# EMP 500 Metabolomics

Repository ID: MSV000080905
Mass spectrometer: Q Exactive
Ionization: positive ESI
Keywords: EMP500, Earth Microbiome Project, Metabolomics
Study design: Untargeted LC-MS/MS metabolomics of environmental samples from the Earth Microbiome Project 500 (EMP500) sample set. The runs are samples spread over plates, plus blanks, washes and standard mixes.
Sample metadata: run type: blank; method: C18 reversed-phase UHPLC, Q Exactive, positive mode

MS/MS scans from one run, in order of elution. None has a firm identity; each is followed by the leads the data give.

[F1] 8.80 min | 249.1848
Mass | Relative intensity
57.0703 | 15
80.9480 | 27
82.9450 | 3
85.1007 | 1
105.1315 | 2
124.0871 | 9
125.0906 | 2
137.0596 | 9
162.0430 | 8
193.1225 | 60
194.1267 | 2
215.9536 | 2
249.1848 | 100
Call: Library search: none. No confident formula. Mass differences fit C4H8 to 193.1225. Low-mass fragments fit 57.0703 C4H9+.

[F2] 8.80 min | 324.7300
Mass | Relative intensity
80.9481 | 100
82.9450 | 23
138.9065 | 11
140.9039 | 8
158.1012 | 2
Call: Likely inorganic or metal-containing ion. Confidence 0.80.

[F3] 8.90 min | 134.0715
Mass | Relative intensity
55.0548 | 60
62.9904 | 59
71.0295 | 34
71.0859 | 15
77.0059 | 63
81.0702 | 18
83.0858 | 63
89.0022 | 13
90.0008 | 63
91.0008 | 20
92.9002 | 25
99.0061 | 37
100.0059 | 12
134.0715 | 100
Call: Likely formula C6H12OS ([M+H]+, ion C6H13OS+). What was isolated is the M+1 isotope of that ion. Confidence 0.79.
